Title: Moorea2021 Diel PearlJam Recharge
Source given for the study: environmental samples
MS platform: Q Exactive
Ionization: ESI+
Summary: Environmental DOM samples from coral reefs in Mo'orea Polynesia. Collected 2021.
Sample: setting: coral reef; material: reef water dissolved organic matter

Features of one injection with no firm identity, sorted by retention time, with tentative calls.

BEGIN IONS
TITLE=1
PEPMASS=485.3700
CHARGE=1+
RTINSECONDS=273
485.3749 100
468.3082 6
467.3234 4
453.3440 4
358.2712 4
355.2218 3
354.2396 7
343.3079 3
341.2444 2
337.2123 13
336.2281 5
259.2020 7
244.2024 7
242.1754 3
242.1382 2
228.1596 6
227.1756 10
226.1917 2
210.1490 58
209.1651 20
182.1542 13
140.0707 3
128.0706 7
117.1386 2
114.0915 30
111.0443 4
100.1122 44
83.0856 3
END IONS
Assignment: Ranked ion formulas (unconfirmed): C25H49N4O5+ (score 0.58, explains 84%). The first would be C25H48N4O5 as [M+H]+. If C25H49N4O5+: main product ions: 453.3440 C24H45N4O4+, 358.2712 C18H36N3O4+, 354.2396 C18H32N3O4+, 343.3079 C18H39N4O2+, 341.2444 C18H33N2O4+, 259.2020 C13H27N2O3+, 244.2024 C12H26N3O2+, 242.1754 C13H24NO3+, 228.1596 C12H22NO3+, 227.1756 C12H23N2O2+, 210.1490 C12H20NO2+, 209.1651 C12H21N2O+, 182.1542 C11H20NO+, 140.0707 C7H10NO2+, 128.0706 C6H10NO2+, 114.0915 C6H12NO+, 111.0443 C6H7O2+, 100.1122 C6H14N+, 83.0856 C6H11+. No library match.

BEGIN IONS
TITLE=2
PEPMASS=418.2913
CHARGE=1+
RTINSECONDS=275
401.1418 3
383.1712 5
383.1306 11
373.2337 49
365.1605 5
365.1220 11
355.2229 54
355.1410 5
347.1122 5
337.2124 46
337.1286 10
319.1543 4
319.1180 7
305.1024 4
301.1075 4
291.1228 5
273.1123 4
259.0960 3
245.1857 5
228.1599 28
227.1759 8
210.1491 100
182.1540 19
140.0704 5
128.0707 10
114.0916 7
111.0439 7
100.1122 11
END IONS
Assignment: Losses from the precursor: C2H7N to 373.2337. Small ions: 128.0707 C6H10NO2+, 114.0916 C6H12NO+, 111.0439 C6H7O2+, 100.1122 C6H14N+. Ranked ion formulas (unconfirmed): C20H40N3O6+ (score 0.45, explains 73%). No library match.

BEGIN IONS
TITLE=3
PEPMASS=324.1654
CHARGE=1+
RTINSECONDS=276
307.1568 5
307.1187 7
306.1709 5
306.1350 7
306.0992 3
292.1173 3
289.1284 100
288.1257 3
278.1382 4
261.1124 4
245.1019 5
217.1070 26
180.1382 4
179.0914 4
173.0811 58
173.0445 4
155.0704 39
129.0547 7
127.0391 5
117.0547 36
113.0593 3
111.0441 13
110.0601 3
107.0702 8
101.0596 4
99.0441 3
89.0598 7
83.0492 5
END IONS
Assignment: Tentatively 6-[2-[2-(2-carboxyethoxy)ethoxy]ethoxy]-6-oxohexanoic acid, O=C(O)CCCCC(=O)OCCOCCOCCC(=O)O or a related isomer (C13H22O8, [M+NH4]+).
Peaks: 83.0492 C5H7O+ | 89.0598 C4H9O2+ | 101.0596 C5H9O2+ | 107.0702 C4H11O3+ | 111.0441 C6H7O2+ | 117.0547 C5H9O3+ | 127.0391 C6H7O3+ | 129.0547 C6H9O3+ | 155.0704 C8H11O3+ | 173.0445 C7H9O5+ | 173.0811 C8H13O4+ | 217.1070 C10H17O5+ | 245.1019 C11H17O6+ | 289.1284 C13H21O7+

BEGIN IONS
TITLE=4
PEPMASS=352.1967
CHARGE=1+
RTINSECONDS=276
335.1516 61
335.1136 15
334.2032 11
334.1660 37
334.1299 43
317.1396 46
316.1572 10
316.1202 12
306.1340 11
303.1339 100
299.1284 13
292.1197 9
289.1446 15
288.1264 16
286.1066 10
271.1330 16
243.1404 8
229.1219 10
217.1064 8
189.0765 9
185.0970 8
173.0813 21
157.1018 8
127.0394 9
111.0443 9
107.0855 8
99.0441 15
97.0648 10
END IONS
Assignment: Small ions: 173.0813 C8H13O4+, 127.0394 C6H7O3+, 111.0443 C6H7O2+, 107.0855 C8H11+, 99.0441 C5H7O2+, 97.0648 C6H9O+. No formula scored well. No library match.

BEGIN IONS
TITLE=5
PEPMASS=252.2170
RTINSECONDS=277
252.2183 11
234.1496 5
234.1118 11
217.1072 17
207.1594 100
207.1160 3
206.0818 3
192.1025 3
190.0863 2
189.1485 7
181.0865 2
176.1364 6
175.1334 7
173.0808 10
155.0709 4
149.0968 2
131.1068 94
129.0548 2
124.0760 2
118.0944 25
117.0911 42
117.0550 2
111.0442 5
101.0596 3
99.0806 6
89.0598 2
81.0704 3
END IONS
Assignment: C12H30NO4+; most likely C12H26O4 as [M+NH4]+. No structure assigned.
Peaks: 99.0806 C6H11O+ | 117.0911 C6H13O2+ | 131.1068 C7H15O2+ | 175.1334 C9H19O3+ | 189.1485 C10H21O3+ | 207.1594 C10H23O4+ | 252.2183 precursor

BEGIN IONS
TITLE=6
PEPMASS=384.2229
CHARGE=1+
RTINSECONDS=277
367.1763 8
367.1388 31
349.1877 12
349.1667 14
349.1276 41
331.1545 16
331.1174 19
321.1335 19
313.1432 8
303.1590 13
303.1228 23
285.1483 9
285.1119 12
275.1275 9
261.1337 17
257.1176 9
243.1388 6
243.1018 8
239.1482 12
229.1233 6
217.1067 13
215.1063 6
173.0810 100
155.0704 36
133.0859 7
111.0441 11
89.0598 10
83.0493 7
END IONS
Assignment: Tentatively O=C(O)CCCCC(=O)OCCOCCOCCOCCOCCO or a related isomer (C16H30O9, [M+NH4]+). Some main peaks are unassigned, so the spectrum may be mixed.

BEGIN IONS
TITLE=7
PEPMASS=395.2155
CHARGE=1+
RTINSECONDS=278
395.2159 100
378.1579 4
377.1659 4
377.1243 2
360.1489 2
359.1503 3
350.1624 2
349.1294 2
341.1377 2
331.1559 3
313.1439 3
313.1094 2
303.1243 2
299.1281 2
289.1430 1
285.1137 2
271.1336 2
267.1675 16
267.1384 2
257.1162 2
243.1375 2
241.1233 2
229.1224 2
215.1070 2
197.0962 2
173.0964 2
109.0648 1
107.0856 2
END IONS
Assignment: Composition C18H32N2NaO6+; not identified further. Another ion of the same compound would help confirm this.

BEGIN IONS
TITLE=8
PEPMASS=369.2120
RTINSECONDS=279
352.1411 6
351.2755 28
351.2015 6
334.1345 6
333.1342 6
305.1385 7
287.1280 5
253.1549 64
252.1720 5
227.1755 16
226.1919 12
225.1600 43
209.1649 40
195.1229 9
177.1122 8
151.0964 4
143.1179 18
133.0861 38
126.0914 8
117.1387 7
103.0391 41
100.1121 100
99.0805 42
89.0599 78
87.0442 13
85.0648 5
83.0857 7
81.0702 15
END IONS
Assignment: Tentative composition C16H33O9+.

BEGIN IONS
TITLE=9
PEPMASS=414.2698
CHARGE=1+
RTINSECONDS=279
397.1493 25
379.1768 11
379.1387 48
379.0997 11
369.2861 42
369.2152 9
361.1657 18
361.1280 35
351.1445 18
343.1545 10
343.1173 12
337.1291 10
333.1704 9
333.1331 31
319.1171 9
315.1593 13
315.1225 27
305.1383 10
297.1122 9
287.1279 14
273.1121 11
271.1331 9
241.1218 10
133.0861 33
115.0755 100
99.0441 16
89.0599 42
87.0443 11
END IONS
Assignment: C18H40NO9+; most likely C18H36O9 as [M+NH4]+. No structure assigned. Some main peaks are unassigned, so the spectrum may be mixed.

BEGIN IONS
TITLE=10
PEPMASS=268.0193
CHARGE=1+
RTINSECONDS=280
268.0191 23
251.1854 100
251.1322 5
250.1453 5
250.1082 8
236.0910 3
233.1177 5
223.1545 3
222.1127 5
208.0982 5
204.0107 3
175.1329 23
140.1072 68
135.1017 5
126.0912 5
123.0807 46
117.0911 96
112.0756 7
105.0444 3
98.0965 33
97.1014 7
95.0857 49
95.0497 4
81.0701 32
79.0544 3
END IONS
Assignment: No formula scored well. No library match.

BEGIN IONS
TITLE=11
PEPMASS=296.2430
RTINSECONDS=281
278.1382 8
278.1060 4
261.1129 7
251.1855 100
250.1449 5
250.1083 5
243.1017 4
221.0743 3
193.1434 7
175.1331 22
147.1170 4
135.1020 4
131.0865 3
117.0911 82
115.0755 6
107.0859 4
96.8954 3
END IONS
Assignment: Tentatively CCOCC(C)OCC(C)OCC(C)OCC(C)O (C14H30O5, [M+NH4]+). Likely class: Organooxygen compounds.
Structure candidates for C14H30O5 [M+NH4]+, most likely first: CCOCC(C)OCC(C)OCC(C)OCC(C)O (0.61) | 2-[2-[2-(2-ethoxypropoxy)propoxy]propoxy]propan-1-ol, CCOC(C)COC(C)COC(C)COC(C)CO (0.06) | other (0.33)
Peaks: 115.0755 C6H11O2+ | 117.0911 C6H13O2+ | 193.1434 C9H21O4+ | 251.1855 C12H27O5+

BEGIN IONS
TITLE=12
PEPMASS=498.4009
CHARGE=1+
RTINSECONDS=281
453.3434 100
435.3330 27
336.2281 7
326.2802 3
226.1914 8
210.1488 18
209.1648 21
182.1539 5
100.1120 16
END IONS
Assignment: Tentative composition C25H56NO8+. The call may need more than this one scan.
Structure candidates for C25H52O8 [M+NH4]+, most likely first: CCCCCCCCCCCOCCOCCOCCOCCOCCOCCOCCO (0.35) | other (0.65)
Peaks: 182.1539 C11H20NO+ | 210.1488 C12H20NO2+ | 435.3330 C23H47O7+ | 453.3434 C23H49O8+

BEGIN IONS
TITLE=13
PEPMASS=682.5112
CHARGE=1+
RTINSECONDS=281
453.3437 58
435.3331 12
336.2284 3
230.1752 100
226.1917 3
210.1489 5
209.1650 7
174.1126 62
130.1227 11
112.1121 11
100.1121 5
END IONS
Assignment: Small ions: 174.1126 C8H16NO3+, 130.1227 C7H16NO+, 112.1121 C7H14N+. No formula scored well. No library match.

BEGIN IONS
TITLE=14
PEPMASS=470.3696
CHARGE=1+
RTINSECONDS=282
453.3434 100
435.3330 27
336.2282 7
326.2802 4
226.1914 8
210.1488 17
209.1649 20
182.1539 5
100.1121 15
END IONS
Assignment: Tentatively O=C1CCCCC(=O)NCCCCCCNC(=O)CCCCC(=O)NCCCCCCN1 (C24H44N4O4, [M+NH4]+). Likely class: Lactams.
Structure candidates for C24H44N4O4 [M+NH4]+, most likely first: O=C1CCCCC(=O)NCCCCCCNC(=O)CCCCC(=O)NCCCCCCN1 (0.68) | other (0.32)
Peaks: 100.1121 C6H14N+ | 182.1539 C11H20NO+ | 209.1649 C12H21N2O+ | 210.1488 C12H20NO2+ | 226.1914 C12H24N3O+ | 435.3330 C24H43N4O3+ | 453.3434 C24H45N4O4+

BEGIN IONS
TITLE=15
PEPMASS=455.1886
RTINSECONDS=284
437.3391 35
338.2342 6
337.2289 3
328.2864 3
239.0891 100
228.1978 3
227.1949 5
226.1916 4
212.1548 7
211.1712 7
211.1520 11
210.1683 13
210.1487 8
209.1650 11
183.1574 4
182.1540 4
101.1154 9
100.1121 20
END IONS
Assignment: Tentatively Lactone G (AA-DEG), O=C1CCCCC(=O)OCCOCCO1 (C10H16O5, [2M+Na]+). Another ion of the same compound would help confirm this.
Peaks: 239.0891 C10H16NaO5+

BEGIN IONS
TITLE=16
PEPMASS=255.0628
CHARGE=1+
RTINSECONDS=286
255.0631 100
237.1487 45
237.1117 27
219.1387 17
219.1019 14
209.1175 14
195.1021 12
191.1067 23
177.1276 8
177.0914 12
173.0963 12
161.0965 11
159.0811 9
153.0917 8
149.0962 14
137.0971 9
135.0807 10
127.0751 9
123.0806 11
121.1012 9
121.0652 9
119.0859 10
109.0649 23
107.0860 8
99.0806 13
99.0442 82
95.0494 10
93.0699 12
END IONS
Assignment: Small ions: 135.0807 C9H11O+, 127.0751 C7H11O2+, 121.0652 C8H9O+, 119.0859 C9H11+, 109.0649 C7H9O+, 99.0806 C6H11O+, 99.0442 C5H7O2+, 95.0494 C6H7O+, 93.0699 C7H9+. No formula scored well. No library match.

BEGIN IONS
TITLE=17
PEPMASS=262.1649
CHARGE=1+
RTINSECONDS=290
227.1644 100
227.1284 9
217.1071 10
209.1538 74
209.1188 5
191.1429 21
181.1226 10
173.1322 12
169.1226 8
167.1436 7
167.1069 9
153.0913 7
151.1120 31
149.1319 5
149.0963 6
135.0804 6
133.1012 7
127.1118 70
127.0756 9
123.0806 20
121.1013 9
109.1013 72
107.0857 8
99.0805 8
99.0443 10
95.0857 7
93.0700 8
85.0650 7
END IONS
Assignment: Tentative composition C12H24NO5+. A better scan would help confirm this.

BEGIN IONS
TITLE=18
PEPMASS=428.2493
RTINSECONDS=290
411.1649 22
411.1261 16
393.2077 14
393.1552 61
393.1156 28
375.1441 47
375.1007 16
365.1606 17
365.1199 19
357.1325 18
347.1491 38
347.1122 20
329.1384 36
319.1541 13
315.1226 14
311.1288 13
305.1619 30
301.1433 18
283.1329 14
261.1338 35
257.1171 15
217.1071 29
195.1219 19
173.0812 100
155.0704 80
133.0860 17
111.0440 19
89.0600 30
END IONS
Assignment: Tentative composition C18H38NO10+. The call may need more than this one scan. Some main peaks are unassigned, so the spectrum may be mixed.

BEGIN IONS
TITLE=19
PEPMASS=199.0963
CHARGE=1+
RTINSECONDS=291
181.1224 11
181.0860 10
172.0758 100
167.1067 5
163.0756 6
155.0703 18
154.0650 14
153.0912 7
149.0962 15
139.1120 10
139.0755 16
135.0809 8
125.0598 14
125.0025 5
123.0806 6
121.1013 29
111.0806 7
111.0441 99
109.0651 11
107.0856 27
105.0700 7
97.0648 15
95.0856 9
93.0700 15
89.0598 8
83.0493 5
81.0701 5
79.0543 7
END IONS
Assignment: Composition C10H15O4+; not identified further.
Peaks: 79.0543 C6H7+ | 81.0701 C6H9+ | 83.0493 C5H7O+ | 89.0598 C4H9O2+ | 93.0700 C7H9+ | 95.0856 C7H11+ | 97.0648 C6H9O+ | 105.0700 C8H9+ | 107.0856 C8H11+ | 109.0651 C7H9O+ | 111.0441 C6H7O2+ | 111.0806 C7H11O+ | 121.1013 C9H13+ | 123.0806 C8H11O+ | 125.0598 C7H9O2+ | 135.0809 C9H11O+ | 139.0755 C8H11O2+ | 153.0912 C9H13O2+ | 155.0703 C8H11O3+ | 163.0756 C10H11O2+ | 181.0860 C10H13O3+
